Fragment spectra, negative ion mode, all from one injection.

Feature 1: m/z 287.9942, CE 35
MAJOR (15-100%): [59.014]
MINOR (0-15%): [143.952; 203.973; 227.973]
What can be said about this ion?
Fragments with one fitting formula: 59.014 C2H3O2-. Ranked ion formulas (unconfirmed): C8H8N3O5P2- (94% of fragment height). It comes off at 1.1 min.

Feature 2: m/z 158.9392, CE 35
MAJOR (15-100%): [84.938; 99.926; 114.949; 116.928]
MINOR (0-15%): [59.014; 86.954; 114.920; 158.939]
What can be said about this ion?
Likely inorganic or metal-containing ion. It comes off at 1.1 min.

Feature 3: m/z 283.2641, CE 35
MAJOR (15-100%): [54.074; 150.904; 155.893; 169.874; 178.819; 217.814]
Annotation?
Tentative composition C18H35O2-. Much of the strong signal is not assigned to this ion. It comes off at 1.1 min.

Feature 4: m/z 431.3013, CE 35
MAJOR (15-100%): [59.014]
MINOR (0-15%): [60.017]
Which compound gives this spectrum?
Tentative composition C23H43O7-. It comes off at 1.2 min.
Peaks: 59.014 C2H3O2-

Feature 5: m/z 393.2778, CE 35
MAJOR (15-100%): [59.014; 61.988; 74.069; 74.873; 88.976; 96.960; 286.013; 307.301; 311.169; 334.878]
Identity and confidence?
Tentative composition C21H42ClO4-. It comes off at 1.2 min.

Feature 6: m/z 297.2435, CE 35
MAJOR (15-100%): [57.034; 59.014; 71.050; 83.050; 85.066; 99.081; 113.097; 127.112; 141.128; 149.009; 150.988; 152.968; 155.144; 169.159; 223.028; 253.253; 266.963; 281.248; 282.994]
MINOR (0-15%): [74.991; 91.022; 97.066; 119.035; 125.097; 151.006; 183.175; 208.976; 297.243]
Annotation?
Likely formula C18H34O3 ([M-H]-, ion C18H33O3-). It comes off at 1.2 min.
Peaks: 297.243 C18H33O3- (precursor); 253.253 C17H33O- loss of CO2; 183.175 C12H23O-; 169.159 C11H21O-; 155.144 C10H19O-; 141.128 C9H17O-; 127.112 C8H15O-; 125.097 C8H13O-; 113.097 C7H13O-; 99.081 C6H11O-; 97.066 C6H9O-; 85.066 C5H9O-; 83.050 C5H7O-; 71.050 C4H7O-; 59.014 C2H3O2-; 57.034 C3H5O-

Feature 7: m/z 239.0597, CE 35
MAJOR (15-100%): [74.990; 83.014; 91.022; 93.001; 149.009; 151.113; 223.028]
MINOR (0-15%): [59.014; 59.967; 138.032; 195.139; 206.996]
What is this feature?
Precursor loses C6H10O4 to 93.001. Ranked ion formulas (unconfirmed): C8H15O6S- (86% of fragment height). Top candidate: [M-H]- of C8H16O6S. Assuming C8H15O6S-: fragment formulas: 223.028 C7H11O6S-, 149.009 C4H5O6-, 93.001 C2H5O2S-, 91.022 C3H7OS-, 83.014 C4H3O2-, 74.990 C2H3OS-, 59.014 C2H3O2-. It comes off at 1.2 min.

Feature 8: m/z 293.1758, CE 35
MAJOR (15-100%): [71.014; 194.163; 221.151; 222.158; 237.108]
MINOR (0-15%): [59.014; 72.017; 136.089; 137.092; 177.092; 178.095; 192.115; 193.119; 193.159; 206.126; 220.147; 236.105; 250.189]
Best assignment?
Tentative composition C17H25O4-. Much of the strong signal is not assigned to this ion. It comes off at 1.2 min.

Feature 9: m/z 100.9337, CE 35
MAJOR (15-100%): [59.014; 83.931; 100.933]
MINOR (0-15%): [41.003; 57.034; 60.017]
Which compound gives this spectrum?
No confident match or formula. It comes off at 1.2 min.

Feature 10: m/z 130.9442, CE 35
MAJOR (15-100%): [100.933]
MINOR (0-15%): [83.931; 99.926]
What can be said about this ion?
Likely inorganic or metal-containing ion. It comes off at 1.2 min.

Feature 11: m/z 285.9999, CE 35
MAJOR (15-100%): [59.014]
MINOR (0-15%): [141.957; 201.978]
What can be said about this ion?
Fragments with one fitting formula: 59.014 C2H3O2-. Ranked ion formulas (unconfirmed): C5H10N3O7P2- (81% of fragment height). It comes off at 1.2 min.

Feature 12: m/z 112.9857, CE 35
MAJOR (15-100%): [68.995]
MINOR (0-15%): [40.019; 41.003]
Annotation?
Likely Trifluoroacetic acid, O=C(O)C(F)(F)F (C2HF3O2, [M-H]-). Likely class: Carboxylic acids and derivatives. It comes off at 1.2 min.
Peaks: 68.995 CF3- loss of CO2
Ranked candidates for C2HF3O2 [M-H]-: Trifluoroacetic acid, O=C(O)C(F)(F)F 82%; other 18%

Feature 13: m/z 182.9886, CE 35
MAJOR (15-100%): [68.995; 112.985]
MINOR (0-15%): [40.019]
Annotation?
Ion formula C3HF6O2-; adduct and structure open. A better scan would help confirm this. It comes off at 1.2 min.
Peaks: 112.985 C2F3O2- loss of CHF3; 68.995 CF3-

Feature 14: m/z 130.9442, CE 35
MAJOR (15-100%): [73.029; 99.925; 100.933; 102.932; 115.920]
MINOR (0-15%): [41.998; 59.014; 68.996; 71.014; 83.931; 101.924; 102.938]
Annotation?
Likely inorganic or metal-containing ion. It comes off at 1.2 min.

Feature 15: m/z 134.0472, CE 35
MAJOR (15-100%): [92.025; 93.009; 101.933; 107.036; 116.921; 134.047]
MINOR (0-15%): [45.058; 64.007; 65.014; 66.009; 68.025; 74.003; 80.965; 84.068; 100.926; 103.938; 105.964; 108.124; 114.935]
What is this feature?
Likely Adenine, Nc1nc[nH]c2ncnc1-2 (C5H5N5, [M-H]-). It comes off at 1.2 min.
Peaks: 134.047 C5H4N5- (precursor); 107.036 C4H3N4- loss of HCN; 92.025 C4H2N3- loss of CH2N2; 65.014 C3HN2- loss of C2H3N3
Ranked candidates for C5H5N5 [M-H]-: Adenine, Nc1nc[nH]c2ncnc1-2 88%; other 12%

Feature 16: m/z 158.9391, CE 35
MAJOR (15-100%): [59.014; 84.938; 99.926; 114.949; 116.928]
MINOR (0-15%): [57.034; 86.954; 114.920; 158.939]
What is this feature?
Likely inorganic or metal-containing ion. It comes off at 1.3 min.

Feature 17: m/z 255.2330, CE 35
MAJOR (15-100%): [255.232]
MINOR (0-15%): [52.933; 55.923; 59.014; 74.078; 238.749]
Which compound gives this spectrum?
Ion formula C16H31O2-; adduct and structure open. It comes off at 1.3 min.

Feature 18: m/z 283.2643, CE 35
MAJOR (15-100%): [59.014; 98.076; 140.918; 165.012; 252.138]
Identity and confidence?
Likely formula C18H36O2 ([M-H]-, ion C18H35O2-). It comes off at 1.3 min.
Peaks: 59.014 C2H3O2-
Ranked candidates for C18H36O2 [M-H]-: Palmityl acetate, CCCCCCCCCCCCCCCCOC(C)=O 32%; other 68%

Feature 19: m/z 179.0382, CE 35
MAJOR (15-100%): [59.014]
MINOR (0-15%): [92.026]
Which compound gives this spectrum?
Likely formula C6H12O4S ([M-H]-, ion C6H11O4S-). It comes off at 1.3 min.
Peaks: 59.014 C2H3O2-

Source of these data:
Organism or sample type: Homo sapiens
Mass spectrometer: Thermo Orbitrap Fusion Lumos Tribrid
Preparation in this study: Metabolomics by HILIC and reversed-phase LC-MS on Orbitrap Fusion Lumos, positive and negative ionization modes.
Treatment: rapamycin (mTOR inhibitor)
Method: HILIC negative mode
Material: CAR-T cells
Health: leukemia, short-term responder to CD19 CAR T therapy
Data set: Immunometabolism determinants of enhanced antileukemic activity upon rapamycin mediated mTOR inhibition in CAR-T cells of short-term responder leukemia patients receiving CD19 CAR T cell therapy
